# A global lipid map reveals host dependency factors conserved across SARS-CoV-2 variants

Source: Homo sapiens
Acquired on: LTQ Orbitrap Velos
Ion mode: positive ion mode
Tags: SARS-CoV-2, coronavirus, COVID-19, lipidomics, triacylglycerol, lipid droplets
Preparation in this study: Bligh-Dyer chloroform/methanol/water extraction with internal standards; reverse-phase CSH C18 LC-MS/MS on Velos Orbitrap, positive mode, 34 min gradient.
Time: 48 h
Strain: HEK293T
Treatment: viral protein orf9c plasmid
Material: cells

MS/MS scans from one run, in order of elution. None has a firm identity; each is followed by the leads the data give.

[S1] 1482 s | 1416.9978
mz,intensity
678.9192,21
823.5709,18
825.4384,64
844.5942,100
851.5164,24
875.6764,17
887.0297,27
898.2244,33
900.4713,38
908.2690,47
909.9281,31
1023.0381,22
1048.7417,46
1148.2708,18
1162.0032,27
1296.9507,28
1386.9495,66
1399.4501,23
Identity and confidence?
Tentative composition C77H144NO17P2+.

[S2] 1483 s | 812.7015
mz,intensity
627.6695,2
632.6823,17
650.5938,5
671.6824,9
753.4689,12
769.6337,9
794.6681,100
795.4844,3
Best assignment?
Tentative composition C48H94NO8+.
Assigned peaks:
- 794.6681 C48H90O8+•

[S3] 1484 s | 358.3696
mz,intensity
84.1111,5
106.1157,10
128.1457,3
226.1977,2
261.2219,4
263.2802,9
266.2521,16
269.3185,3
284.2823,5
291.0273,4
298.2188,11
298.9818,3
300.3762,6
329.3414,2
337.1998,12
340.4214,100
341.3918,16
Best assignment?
Tentative composition C22H48NO2+.

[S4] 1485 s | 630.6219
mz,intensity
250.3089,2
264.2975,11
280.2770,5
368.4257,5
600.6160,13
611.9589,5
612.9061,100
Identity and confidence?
Reads as inorganic or metal-containing ion.

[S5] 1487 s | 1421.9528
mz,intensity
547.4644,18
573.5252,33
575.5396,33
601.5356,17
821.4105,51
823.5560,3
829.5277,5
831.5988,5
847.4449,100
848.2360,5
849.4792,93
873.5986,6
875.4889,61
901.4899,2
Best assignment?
Tentative composition C77H140NaO17P2+. Another ion of the same compound would help confirm this. Much of the strong signal is not assigned to this ion.

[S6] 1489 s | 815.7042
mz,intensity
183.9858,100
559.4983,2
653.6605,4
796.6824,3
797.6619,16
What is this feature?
Composition C47H96N2O6P+; not identified further. This scan alone may not settle the call. Much of the strong signal is not assigned to this ion.

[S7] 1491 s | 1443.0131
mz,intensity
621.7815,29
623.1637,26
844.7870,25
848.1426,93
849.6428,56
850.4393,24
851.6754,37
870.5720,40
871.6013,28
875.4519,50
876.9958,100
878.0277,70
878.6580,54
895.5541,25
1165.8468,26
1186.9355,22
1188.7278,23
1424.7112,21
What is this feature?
Tentative composition C79H146NO17P2+. Much of the strong signal is not assigned to this ion.

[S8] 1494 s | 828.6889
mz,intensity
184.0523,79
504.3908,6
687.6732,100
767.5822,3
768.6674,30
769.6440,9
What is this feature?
Tentative composition C48H95NO7P+. This scan alone may not settle the call.
Assigned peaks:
- 768.6674 C46H91NO5P+ (C2H4O2 lost)

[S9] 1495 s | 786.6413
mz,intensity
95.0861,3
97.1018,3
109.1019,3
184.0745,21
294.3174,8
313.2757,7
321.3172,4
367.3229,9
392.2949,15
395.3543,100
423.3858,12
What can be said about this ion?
A weak lead: PE O-40:2, C45H88NO7P, [M+H]+.
Assigned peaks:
- 184.0745 C5H15NO4P+
- 294.3174 C20H40N+
- 313.2757 C19H37O3+
- 321.3172 C22H41O+
- 367.3229 C23H43O3+
- 392.2949 C20H43NO4P+
- 395.3543 C25H47O3+
- 423.3858 C27H51O3+

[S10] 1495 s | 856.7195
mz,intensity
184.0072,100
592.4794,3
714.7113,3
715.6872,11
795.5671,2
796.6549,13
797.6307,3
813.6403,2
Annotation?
Tentative composition C50H99NO7P+. This scan alone may not settle the call.

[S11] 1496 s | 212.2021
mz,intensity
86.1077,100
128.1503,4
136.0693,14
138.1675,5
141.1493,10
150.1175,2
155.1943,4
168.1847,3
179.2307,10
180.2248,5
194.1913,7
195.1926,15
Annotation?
Tentative composition C13H26NO+.

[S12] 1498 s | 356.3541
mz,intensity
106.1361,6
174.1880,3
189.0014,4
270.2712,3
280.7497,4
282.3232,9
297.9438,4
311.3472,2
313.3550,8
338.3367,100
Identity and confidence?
Tentative composition C22H46NO2+. Much of the strong signal is not assigned to this ion.

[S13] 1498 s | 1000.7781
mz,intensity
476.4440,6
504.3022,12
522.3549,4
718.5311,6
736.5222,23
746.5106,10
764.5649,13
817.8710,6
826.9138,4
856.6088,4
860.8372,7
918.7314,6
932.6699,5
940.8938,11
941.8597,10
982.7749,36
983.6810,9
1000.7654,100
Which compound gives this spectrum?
Tentative composition C60H107NO8P+.

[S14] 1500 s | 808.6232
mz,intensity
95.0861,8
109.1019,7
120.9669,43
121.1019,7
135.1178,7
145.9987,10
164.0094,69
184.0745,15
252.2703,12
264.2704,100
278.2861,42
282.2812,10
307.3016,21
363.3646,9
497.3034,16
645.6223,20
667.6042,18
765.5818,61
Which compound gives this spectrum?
Tentative composition C47H87NO7P+. This scan alone may not settle the call.
Assigned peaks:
- 95.0861 C7H11+
- 109.1019 C8H13+
- 121.1019 C9H13+
- 135.1178 C10H15+
- 184.0745 C5H15NO4P+
- 252.2703 C17H34N+
- 264.2704 C18H34N+
- 278.2861 C19H36N+
- 282.2812 C18H36NO+
- 307.3016 C21H39O+
- 363.3646 C25H47O+
- 645.6223 C43H81O3+
- 765.5818 C45H82O7P+ (C2H5N lost)

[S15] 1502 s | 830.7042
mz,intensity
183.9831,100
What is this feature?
Tentative composition C48H97NO7P+. This scan alone may not settle the call. Much of the strong signal is not assigned to this ion.

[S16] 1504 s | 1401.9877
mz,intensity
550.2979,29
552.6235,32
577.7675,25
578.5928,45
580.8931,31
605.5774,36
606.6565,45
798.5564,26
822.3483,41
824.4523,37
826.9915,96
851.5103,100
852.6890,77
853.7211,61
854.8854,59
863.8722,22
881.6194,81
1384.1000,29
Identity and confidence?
Tentative composition C77H143O17P2+. Another ion of the same compound would help confirm this. Much of the strong signal is not assigned to this ion.

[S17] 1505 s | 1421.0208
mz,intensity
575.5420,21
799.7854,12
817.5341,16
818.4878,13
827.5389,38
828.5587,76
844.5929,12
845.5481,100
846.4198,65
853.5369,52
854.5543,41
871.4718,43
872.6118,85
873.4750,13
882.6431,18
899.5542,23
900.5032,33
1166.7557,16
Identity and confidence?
Tentative composition C77H146NO17P2+. What was isolated is the M+2 isotope of that ion.

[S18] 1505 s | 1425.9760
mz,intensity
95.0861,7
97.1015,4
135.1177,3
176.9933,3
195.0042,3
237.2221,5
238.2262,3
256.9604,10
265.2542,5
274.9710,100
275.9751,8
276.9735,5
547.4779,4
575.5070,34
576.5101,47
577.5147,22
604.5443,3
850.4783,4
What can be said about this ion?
Tentative composition C77H142NaO17P2+. What was isolated is the M+2 isotope of that ion.

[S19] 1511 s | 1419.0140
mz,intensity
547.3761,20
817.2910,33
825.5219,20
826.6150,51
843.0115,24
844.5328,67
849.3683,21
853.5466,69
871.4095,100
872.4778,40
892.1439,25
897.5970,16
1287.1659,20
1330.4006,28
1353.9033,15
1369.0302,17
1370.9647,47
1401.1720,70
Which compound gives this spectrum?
Tentative composition C77H146NO17P2+. Much of the strong signal is not assigned to this ion.

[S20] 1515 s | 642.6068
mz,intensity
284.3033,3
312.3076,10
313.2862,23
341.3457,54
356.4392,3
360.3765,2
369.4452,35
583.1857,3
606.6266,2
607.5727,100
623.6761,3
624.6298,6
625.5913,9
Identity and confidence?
Composition C39H80NO5+; not identified further.

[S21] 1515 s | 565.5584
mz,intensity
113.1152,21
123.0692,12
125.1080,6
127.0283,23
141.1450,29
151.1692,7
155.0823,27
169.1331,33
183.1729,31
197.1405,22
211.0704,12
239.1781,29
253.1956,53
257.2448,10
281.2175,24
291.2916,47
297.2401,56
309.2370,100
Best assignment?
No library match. No formula scored well. Fragments with one fitting formula: 155.0823 C7H11N2O2+, 125.1080 C7H13N2+.

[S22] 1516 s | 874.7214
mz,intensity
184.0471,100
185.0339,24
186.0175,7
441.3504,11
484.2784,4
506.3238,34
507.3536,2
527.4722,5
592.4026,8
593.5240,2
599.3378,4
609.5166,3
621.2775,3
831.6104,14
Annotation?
Tentative composition C50H99NO8P+. What was isolated is the M+2 isotope of that ion.

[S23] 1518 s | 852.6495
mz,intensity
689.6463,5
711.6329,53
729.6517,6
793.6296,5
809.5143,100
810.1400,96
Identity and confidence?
Composition C47H92NNaO8P+; not identified further. This scan alone may not settle the call. Much of the strong signal is not assigned to this ion.

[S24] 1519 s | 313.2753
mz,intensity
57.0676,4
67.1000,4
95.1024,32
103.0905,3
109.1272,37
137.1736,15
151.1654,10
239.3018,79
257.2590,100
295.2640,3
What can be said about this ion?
Composition C19H37O3+; not identified further. This scan alone may not settle the call. Much of the strong signal is not assigned to this ion.

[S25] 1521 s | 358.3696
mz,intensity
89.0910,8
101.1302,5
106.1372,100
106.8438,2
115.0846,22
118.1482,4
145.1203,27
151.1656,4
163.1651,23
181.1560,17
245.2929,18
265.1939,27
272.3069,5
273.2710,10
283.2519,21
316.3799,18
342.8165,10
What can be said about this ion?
Tentative composition C22H48NO2+. Much of the strong signal is not assigned to this ion.
